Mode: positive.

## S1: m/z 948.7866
{95.0855, 0.31} <C7H11+>, {105.0699, 0.12} <C8H9+>, {107.0855, 0.15} <C8H11+>, {109.1012, 0.25} <C8H13+>, {119.0855, 0.12} <C9H11+>, {121.1012, 0.19}, {131.0856, 0.10} <C10H11+>, {133.1014, 0.11} <C10H13+>, {135.1170, 0.12}, {147.1169, 0.12} <C11H15+>, {149.1327, 0.13} <C11H17+>, {161.1328, 0.09} <C12H17+>, {243.2117, 0.11} <C18H27+>, {261.2216, 0.19} <C18H29O+>, {277.2169, 0.20} <C18H29O2+>, {337.2753, 0.08} <C21H37O3+>, {339.2907, 0.20} <C21H39O3+>, {491.3744, 0.18} <C30H51O5+>, {493.3911, 0.25}, {503.3752, 0.09} <C31H51O5+>, {531.4055, 0.20} <C33H55O5+>, {533.4215, 0.13} <C33H57O5+>, {575.5060, 0.08} <C37H67O4+>, {589.4847, 0.16} <C37H65O5+>, {597.4895, 0.33}, {599.5055, 0.24} <C39H67O4+>, {601.5206, 0.54} <C39H69O4+>, {613.4836, 0.29}, {615.4987, 0.18} <C39H67O5+>, {617.5144, 0.26} <C39H69O5+>, {619.5281, 0.08} <C39H71O5+>, {629.4794, 0.12}, {631.4935, 0.19} <C39H67O6+>, {877.7294, 0.10} <C57H97O6+ (H9NO3 lost)>, {879.7449, 1.00}, {895.7397, 0.18} <C57H99O7+ (2 H2O + NH3 lost)>
What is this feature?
Best ion formula, uncertain: C57H106NO9+. Retention 8.4 min. Energy setting: 35.

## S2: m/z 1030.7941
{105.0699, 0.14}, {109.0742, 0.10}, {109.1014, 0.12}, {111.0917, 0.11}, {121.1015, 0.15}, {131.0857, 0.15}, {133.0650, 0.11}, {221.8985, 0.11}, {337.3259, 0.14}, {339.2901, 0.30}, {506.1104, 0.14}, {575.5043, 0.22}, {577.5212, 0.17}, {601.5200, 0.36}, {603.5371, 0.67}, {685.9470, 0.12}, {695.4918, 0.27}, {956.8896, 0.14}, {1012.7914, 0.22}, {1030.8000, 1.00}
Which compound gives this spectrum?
Small ions: 131.0857 C10H11+, 111.0917 C6H11N2+, 109.1014 C8H13+, 105.0699 C8H9+. Formula: undetermined. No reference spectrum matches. Retention 8.4 min. Energy setting: 35.

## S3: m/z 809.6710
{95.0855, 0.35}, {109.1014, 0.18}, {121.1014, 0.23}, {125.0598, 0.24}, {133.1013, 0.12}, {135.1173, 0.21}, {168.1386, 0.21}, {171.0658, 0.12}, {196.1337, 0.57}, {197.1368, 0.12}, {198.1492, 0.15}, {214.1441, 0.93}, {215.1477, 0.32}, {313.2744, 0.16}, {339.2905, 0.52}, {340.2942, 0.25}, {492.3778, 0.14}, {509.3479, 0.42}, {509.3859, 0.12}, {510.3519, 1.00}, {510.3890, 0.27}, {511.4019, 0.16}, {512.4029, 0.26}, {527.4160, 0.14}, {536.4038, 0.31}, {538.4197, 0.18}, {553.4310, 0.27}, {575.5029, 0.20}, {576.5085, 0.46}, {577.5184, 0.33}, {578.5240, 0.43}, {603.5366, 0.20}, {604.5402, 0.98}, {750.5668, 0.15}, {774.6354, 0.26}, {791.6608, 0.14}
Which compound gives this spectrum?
Best ion formula, uncertain: C48H90NO8+. What was isolated is the M+1 isotope of that ion. Retention 8.4 min. Energy setting: 35.

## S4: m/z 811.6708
{125.0000, 0.06} <C2H6O4P+>, {184.0738, 1.00} <C5H15NO4P+>, {811.6729, 0.03} <C47H92N2O6P+ (precursor)>
Annotation?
Ion C47H92N2O6P+, likely [M+H]+ of C47H91N2O6P; structure open. Likely class: Sphingolipids. Retention 8.4 min. Energy setting: 35.

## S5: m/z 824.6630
{93.0699, 0.09} <C7H9+>, {95.0856, 0.18} <C7H11+>, {97.1013, 0.04} <C7H13+>, {107.0856, 0.06} <C8H11+>, {109.1012, 0.10} <C8H13+>, {119.0857, 0.04}, {121.1013, 0.24}, {123.0805, 0.05} <C8H11O+>, {123.1170, 0.03}, {131.0858, 0.09} <C10H11+>, {135.1171, 0.06}, {139.1120, 0.04}, {149.0964, 0.13} <C10H13O+>, {167.1069, 0.15} <C10H15O2+>, {177.0914, 0.03}, {195.1019, 0.05} <C11H15O3+>, {213.1126, 0.04}, {251.1287, 0.04} <C14H19O4+>, {265.2531, 0.05} <C18H33O+>, {269.1388, 0.09} <C14H21O5+>, {313.2744, 0.15} <C19H37O3+>, {339.2908, 0.19} <C21H39O3+>, {479.3756, 0.04}, {495.4047, 0.03}, {495.4427, 0.03}, {507.3694, 0.15} <C30H51O6+>, {525.3804, 0.97} <C30H53O7+>, {533.3845, 0.08}, {533.4234, 0.03}, {551.3958, 0.89} <C32H55O7+>, {575.5078, 0.03}, {577.5206, 1.00} <C37H69O4+>, {603.5366, 0.13} <C39H71O4+>, {771.6150, 0.03}, {789.6269, 0.05} <C48H85O8+ (H2O + NH3 lost)>, {807.6374, 0.04} <C48H87O9+ (NH3 lost)>
Best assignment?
Best ion formula, uncertain: C48H90NO9+. Retention 8.4 min. Energy setting: 35.

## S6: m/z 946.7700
{95.0856, 0.44} <C7H11+>, {105.0700, 0.14} <C8H9+>, {107.0856, 0.28} <C8H11+>, {109.1013, 0.24} <C8H13+>, {119.0857, 0.15} <C9H11+>, {121.1014, 0.25}, {135.1170, 0.26}, {147.1170, 0.15} <C11H15+>, {149.1327, 0.23} <C11H17+>, {151.1120, 0.22} <C10H15O+>, {161.1330, 0.16} <C12H17+>, {243.2117, 0.17} <C18H27+>, {259.2064, 0.15} <C18H27O+>, {261.2220, 0.35} <C18H29O+>, {277.2169, 1.00} <C18H29O2+>, {278.2205, 0.26}, {293.2116, 0.18} <C18H29O3+>, {339.2907, 0.25} <C21H39O3+>, {489.3594, 0.26} <C30H49O5+>, {493.3907, 0.28} <C30H53O5+>, {573.4880, 0.18} <C37H65O4+>, {589.4843, 0.30} <C37H65O5+>, {595.4741, 0.17}, {599.5053, 0.43} <C39H67O4+>, {601.5187, 0.31} <C39H69O4+>, {611.4688, 0.39}, {613.4811, 0.41} <C39H65O5+>, {615.4999, 0.73} <C39H67O5+>, {616.5028, 0.26}, {617.5131, 0.75} <C39H69O5+>, {627.4639, 0.21}, {629.4778, 0.52} <C39H65O6+>, {631.4945, 0.18} <C39H67O6+>, {875.7148, 0.14} <C57H95O6+ (H9NO3 lost)>, {877.7293, 0.53}, {893.7222, 0.26} <C57H97O7+ (2 H2O + NH3 lost)>
Which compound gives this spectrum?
Best ion formula, uncertain: C57H104NO9+. Retention 8.4 min. Energy setting: 35.

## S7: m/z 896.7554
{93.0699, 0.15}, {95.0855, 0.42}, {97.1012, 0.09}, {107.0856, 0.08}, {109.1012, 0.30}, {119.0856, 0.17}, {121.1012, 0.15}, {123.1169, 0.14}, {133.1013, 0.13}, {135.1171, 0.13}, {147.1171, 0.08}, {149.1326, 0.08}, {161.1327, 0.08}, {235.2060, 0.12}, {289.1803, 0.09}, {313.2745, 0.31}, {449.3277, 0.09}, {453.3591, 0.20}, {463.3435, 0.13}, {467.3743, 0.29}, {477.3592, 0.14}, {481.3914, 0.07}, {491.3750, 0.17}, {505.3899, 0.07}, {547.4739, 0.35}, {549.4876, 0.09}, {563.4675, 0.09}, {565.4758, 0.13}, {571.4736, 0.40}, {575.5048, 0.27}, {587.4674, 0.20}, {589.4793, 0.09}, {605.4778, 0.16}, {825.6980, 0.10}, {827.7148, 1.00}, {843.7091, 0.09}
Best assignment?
Small ions: 161.1327 C12H17+, 149.1326 C11H17+, 147.1171 C11H15+, 133.1013 C10H13+, 123.1169 C9H15+, 119.0856 C9H11+, 109.1012 C8H13+, 107.0856 C8H11+, 97.1012 C7H13+, 95.0855 C7H11+, 93.0699 C7H9+. Formula: undetermined. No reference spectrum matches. Retention 8.4 min. Energy setting: 35.

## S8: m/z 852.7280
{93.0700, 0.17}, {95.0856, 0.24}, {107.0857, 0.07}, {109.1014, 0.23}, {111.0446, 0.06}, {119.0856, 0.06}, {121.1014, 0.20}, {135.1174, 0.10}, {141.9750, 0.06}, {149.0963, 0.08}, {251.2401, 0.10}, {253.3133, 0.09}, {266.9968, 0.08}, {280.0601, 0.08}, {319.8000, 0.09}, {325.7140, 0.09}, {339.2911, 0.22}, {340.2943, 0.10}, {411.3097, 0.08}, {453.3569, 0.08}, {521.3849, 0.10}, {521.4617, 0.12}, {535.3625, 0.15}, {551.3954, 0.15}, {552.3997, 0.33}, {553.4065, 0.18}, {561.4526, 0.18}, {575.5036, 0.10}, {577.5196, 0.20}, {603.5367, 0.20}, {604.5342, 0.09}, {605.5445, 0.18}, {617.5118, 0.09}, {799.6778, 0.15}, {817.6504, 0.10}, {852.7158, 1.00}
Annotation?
Small ions: 149.0963 C10H13O+, 119.0856 C9H11+, 111.0446 C6H7O2+, 109.1014 C8H13+, 107.0857 C8H11+, 95.0856 C7H11+, 93.0700 C7H9+. Formula: undetermined. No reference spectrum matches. The spectrum may be mixed. Retention 8.4 min. Energy setting: 35.

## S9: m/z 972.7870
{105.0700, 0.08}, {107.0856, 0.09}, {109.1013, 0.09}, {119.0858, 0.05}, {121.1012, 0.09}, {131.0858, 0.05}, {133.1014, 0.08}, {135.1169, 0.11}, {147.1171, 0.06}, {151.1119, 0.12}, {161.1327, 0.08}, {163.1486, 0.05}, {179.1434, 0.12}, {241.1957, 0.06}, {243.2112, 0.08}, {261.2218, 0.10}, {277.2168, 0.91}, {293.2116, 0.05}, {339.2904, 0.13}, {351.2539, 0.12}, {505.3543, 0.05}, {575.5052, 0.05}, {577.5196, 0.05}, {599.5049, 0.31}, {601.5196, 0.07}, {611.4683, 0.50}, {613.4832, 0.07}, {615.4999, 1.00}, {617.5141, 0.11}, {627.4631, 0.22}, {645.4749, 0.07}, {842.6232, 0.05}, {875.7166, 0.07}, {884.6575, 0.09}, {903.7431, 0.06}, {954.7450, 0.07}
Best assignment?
Small ions: 161.1327 C12H17+, 151.1119 C10H15O+, 147.1171 C11H15+, 133.1014 C10H13+, 131.0858 C10H11+, 119.0858 C9H11+, 109.1013 C8H13+, 107.0856 C8H11+, 105.0700 C8H9+. Formula: undetermined. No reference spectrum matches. Retention 8.4 min. Energy setting: 35.

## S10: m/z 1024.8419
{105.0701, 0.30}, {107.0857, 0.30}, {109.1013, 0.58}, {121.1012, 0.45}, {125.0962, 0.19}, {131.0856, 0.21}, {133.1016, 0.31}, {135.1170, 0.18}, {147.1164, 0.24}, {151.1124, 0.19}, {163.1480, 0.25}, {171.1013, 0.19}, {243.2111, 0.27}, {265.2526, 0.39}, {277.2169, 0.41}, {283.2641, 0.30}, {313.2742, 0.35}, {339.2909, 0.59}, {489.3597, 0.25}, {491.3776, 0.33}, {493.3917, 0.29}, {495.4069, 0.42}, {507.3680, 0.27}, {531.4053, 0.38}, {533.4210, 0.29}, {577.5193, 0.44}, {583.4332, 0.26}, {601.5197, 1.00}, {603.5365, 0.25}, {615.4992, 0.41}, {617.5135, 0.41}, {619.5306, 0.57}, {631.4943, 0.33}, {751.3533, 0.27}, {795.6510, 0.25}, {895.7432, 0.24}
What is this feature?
Small ions: 163.1480 C12H19+, 151.1124 C10H15O+, 147.1164 C11H15+, 133.1016 C10H13+, 131.0856 C10H11+, 125.0962 C8H13O+, 109.1013 C8H13+, 107.0857 C8H11+, 105.0701 C8H9+. Formula: undetermined. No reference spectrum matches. Retention 8.4 min. Energy setting: 35.

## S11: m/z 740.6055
{83.0856, 0.17} <C6H11+>, {93.0700, 0.04}, {95.0856, 0.11} <C7H11+>, {97.1013, 0.05} <C7H13+>, {109.1014, 0.05} <C8H13+>, {111.0805, 0.08} <C7H11O+>, {121.1013, 0.06}, {129.0914, 0.03}, {139.0755, 0.05} <C8H11O2+>, {157.0863, 0.12} <C8H13O3+>, {175.0968, 0.21} <C8H15O4+>, {213.1126, 0.88} <C11H17O4+>, {237.2217, 0.04} <C16H29O+>, {313.2741, 0.05} <C19H37O3+>, {375.2907, 0.03}, {425.3638, 0.05} <C26H49O4+>, {441.3221, 0.18} <C25H45O6+>, {449.3271, 0.29}, {467.3378, 1.00} <C27H47O6+>, {469.3535, 0.38} <C27H49O6+>, {477.3587, 0.06}, {495.3696, 0.17} <C29H51O6+>, {549.4884, 0.61} <C35H65O4+>, {577.5172, 0.07} <C37H69O4+>, {705.5678, 0.70} <C43H77O7+ (H2O + NH3 lost)>
Which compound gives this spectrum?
Best ion formula, uncertain: C43H82NO8+. Retention 8.4 min. Energy setting: 35.

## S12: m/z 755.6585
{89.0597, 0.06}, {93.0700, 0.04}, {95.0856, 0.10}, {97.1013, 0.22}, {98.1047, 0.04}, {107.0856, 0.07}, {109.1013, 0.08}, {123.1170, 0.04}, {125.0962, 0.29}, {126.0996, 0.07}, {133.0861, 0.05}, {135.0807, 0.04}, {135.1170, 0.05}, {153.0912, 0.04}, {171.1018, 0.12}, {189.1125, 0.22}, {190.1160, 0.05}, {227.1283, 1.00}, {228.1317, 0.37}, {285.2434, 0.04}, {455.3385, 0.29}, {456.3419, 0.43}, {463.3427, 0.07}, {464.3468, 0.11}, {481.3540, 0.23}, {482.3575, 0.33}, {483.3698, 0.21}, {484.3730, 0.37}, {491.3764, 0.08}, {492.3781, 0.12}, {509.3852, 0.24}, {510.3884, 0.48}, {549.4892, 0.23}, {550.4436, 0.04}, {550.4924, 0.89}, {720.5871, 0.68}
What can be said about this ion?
Small ions: 171.1018 C9H15O3+, 133.0861 C6H13O3+, 125.0962 C8H13O+, 109.1013 C8H13+, 107.0856 C8H11+, 97.1013 C7H13+, 95.0856 C7H11+, 89.0597 C4H9O2+. Formula: undetermined. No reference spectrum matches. The spectrum may be mixed. Retention 8.4 min. Energy setting: 35.

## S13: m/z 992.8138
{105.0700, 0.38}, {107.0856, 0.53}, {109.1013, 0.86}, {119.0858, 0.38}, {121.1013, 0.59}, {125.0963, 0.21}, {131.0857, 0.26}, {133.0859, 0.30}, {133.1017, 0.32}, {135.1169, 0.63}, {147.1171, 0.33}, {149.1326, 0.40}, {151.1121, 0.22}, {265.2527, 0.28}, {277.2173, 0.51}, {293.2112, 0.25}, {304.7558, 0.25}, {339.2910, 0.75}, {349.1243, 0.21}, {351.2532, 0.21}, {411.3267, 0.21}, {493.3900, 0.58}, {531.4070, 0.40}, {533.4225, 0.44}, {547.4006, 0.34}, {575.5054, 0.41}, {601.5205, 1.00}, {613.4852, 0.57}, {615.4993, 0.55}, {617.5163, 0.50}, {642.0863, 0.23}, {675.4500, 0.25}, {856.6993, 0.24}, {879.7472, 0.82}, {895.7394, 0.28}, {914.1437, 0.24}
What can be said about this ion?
Small ions: 151.1121 C10H15O+, 149.1326 C11H17+, 147.1171 C11H15+, 133.1017 C10H13+, 133.0859 C6H13O3+, 131.0857 C10H11+, 125.0963 C8H13O+, 119.0858 C9H11+, 109.1013 C8H13+, 107.0856 C8H11+, 105.0700 C8H9+. Possible markers: 133.0859 (polyethylene glycol unit). Formula: undetermined. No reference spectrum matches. Retention 8.4 min. Energy setting: 35.

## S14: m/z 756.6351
{85.1013, 0.25} <C6H13+>, {89.0598, 0.55}, {95.0855, 0.39} <C7H11+>, {97.1014, 0.30} <C7H13+>, {109.1013, 0.31} <C8H13+>, {121.1016, 0.26}, {133.0862, 0.43}, {177.1128, 0.21}, {227.1282, 0.61} <C12H19O4+>, {228.1318, 0.33}, {239.2382, 0.20}, {253.7219, 0.16}, {307.8259, 0.18}, {313.2738, 0.59} <C19H37O3+>, {339.2914, 0.24} <C24H37N+•>, {369.3535, 0.31}, {425.3647, 0.94} <C26H49O4+>, {433.0671, 0.16}, {449.3643, 0.51}, {456.3400, 0.25}, {457.3450, 0.29}, {465.3599, 0.40}, {483.3346, 0.30}, {483.3706, 1.00}, {510.3868, 0.19}, {511.3960, 0.62}, {523.4736, 0.47} <C33H63O4+>, {537.4839, 0.18}, {549.4874, 0.30} <C35H65O4+>, {550.4895, 0.16}, {551.5018, 0.74} <C35H67O4+>, {575.5070, 0.46}, {577.5197, 0.86} <C37H69O4+>, {591.5013, 0.30}, {677.2643, 0.17}, {721.5953, 0.72} <C44H81O7+ (H2O + NH3 lost)>
Annotation?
Best ion formula, uncertain: C44H86NO8+. A better scan would help confirm this. Retention 8.3 min. Energy setting: 35.

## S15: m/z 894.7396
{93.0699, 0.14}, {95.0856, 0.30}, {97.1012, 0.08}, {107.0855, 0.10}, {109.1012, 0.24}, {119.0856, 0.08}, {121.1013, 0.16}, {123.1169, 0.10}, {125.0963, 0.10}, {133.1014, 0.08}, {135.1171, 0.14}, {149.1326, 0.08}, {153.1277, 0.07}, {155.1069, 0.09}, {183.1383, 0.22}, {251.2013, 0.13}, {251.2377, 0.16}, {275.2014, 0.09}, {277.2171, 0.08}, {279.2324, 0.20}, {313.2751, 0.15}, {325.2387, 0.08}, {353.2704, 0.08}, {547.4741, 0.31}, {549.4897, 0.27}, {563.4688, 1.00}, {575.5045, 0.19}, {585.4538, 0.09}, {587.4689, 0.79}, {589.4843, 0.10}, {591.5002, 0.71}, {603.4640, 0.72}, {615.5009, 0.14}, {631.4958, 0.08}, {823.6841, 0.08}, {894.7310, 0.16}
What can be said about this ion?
Small ions: 155.1069 C9H15O2+, 153.1277 C10H17O+, 149.1326 C11H17+, 133.1014 C10H13+, 125.0963 C8H13O+, 123.1169 C9H15+, 119.0856 C9H11+, 109.1012 C8H13+, 107.0855 C8H11+, 97.1012 C7H13+, 95.0856 C7H11+, 93.0699 C7H9+. Formula: undetermined. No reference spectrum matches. Retention 8.4 min. Energy setting: 35.

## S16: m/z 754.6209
{93.0701, 0.03}, {95.0857, 0.10} <C7H11+>, {97.1014, 0.17} <C7H13+>, {107.0857, 0.07} <C8H11+>, {109.1014, 0.07} <C8H13+>, {121.1014, 0.04}, {123.1171, 0.03}, {125.0964, 0.23} <C8H13O+>, {135.1172, 0.04}, {153.0914, 0.04}, {171.1020, 0.09} <C9H15O3+>, {189.1127, 0.23} <C9H17O4+>, {227.1284, 1.00} <C12H19O4+>, {265.2535, 0.04}, {285.2434, 0.04}, {311.2594, 0.04}, {339.2908, 0.05} <C21H39O3+>, {455.3387, 0.56} <C26H47O6+>, {463.3438, 0.11}, {481.3544, 0.33} <C28H49O6+>, {483.3701, 0.39} <C28H51O6+>, {491.3753, 0.17}, {509.3856, 0.56} <C30H53O6+>, {549.4895, 0.75} <C35H65O4+>, {575.5043, 0.04} <C37H67O4+>, {577.5186, 0.03}, {719.5841, 0.50} <C44H79O7+ (H2O + NH3 lost)>
Annotation?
Best ion formula, uncertain: C44H84NO8+. Retention 8.4 min. Energy setting: 35.

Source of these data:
Sample origin: Homo sapiens
Mass spectrometer: Obitrap ID-X Tribrid
Method: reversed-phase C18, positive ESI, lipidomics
Material: tibial bone
Time: 2-10 days (fresh, pre-placement)
Clinical group: deceased body donor
Decomposition stage: Fresh
Dataset: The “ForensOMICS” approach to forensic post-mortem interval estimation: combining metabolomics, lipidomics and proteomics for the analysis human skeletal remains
